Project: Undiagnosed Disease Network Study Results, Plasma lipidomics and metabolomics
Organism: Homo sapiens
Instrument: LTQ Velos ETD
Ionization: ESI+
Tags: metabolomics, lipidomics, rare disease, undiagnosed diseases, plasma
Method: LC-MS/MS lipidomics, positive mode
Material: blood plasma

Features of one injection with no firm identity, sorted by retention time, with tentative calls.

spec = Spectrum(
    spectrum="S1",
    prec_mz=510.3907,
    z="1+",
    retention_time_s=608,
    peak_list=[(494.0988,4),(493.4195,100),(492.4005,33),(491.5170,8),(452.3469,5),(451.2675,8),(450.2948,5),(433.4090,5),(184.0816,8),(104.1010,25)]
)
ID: Tentative composition C26H57NO6P+.

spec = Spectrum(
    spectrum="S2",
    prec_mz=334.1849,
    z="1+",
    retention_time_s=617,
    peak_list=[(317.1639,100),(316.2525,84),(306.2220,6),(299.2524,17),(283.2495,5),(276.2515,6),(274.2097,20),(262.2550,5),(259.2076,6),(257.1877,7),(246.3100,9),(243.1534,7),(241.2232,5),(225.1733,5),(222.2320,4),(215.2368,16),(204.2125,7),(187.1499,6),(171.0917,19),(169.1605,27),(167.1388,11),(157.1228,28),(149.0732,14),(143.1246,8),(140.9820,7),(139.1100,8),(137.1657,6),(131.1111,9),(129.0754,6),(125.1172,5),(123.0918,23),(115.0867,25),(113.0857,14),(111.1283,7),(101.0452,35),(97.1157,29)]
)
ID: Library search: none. No confident formula. By mass alone: 123.0918 C7H11N2+, 115.0867 C5H11N2O+.

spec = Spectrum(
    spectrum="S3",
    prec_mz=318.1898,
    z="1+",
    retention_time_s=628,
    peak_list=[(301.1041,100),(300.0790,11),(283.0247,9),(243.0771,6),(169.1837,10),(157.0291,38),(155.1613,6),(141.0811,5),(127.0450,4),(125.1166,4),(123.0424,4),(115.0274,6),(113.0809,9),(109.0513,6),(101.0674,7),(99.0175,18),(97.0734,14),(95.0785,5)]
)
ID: Composition C15H28NO6+; not identified further. A better scan would help confirm this. Some main peaks are unassigned, so the spectrum may be mixed.

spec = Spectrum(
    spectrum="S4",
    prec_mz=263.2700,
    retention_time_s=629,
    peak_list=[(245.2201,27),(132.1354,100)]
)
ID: Tentative composition C14H35N2O2+. A better scan would help confirm this. Some main peaks are unassigned, so the spectrum may be mixed.

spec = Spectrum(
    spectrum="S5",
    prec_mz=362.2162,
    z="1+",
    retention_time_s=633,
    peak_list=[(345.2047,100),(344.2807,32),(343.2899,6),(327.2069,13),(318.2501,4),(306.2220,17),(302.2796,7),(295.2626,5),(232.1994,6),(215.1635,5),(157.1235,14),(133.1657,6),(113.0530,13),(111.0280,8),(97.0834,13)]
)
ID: Composition C17H32NO7+; not identified further. A better scan would help confirm this.

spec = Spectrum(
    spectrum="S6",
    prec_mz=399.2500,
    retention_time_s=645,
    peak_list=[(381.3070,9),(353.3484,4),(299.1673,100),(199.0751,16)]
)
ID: Composition C18H40O7P+; not identified further. A better scan would help confirm this. Some main peaks are unassigned, so the spectrum may be mixed.

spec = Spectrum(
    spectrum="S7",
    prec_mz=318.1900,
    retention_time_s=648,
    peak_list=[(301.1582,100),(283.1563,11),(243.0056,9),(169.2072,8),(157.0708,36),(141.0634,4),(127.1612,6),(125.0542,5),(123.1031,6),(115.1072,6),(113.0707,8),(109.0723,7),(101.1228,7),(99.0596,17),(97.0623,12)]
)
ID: Composition C15H28NO6+; not identified further. A better scan would help confirm this. Some main peaks are unassigned, so the spectrum may be mixed.

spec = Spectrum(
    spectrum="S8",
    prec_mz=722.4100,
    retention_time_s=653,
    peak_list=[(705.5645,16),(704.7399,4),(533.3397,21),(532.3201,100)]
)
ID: Tentative composition C42H57N3NaO6+. A better scan would help confirm this.
Chance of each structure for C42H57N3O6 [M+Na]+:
  Antioxidant TH-1790, Cc1cc(C(C)(C)C)c(O)c(C)c1Cn1c(=O)n(Cc2c(C)cc(C(C)(C)C)c(O)c2C)c(=O)n(Cc2c(C)cc(C(C)(C)C)c(O)c2C)c1=O: 0.30
  other: 0.70

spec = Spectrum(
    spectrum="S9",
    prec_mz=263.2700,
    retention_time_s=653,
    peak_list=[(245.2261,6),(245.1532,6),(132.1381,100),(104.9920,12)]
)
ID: Tentative composition C14H35N2O2+.
Fragment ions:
  132.1381 C7H18NO+

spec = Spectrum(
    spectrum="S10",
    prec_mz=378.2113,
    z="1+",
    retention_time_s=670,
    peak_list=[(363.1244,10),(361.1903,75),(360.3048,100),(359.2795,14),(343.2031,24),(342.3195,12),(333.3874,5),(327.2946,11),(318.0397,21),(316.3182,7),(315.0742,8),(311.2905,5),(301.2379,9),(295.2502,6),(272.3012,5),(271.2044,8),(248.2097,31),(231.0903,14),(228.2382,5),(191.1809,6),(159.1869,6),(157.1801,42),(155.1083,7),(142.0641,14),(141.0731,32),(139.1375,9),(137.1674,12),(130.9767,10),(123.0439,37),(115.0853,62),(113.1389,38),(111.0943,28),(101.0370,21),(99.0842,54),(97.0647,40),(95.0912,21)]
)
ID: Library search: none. No confident formula. By mass alone: 123.0439 C7H7O2+, 97.0647 C6H9O+.

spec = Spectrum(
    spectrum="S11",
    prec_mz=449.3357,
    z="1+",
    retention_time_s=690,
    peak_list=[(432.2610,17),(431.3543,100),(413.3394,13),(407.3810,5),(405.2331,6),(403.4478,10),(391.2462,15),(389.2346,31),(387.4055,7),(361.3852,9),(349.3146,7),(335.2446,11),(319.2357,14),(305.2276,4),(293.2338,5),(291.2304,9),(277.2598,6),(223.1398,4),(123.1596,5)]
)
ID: Tentative composition C26H45N2O4+. A better scan would help confirm this.

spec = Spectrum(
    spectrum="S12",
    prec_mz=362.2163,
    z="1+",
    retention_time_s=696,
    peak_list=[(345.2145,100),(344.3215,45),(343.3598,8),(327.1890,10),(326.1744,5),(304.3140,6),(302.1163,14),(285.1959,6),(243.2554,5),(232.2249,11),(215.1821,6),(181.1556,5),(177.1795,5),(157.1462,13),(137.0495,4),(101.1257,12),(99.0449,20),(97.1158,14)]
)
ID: Composition C17H32NO7+; not identified further. A better scan would help confirm this.

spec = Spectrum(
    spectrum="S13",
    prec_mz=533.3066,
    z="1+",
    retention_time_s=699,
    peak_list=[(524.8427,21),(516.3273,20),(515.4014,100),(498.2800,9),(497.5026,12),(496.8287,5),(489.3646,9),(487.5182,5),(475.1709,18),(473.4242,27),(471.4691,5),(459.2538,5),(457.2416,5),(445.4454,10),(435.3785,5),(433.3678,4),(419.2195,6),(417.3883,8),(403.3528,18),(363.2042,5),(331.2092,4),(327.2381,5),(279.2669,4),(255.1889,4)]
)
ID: Tentative composition C30H45O8+. A better scan would help confirm this.

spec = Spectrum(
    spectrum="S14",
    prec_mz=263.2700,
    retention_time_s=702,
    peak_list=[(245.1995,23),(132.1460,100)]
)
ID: Tentative composition C14H35N2O2+. A better scan would help confirm this. Some main peaks are unassigned, so the spectrum may be mixed.

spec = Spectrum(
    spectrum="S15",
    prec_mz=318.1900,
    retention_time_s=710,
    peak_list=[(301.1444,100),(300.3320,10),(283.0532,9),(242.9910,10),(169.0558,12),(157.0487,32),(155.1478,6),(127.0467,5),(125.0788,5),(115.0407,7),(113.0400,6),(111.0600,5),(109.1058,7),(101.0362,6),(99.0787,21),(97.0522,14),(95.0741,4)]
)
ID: Composition C15H28NO6+; not identified further. A better scan would help confirm this. Some main peaks are unassigned, so the spectrum may be mixed.
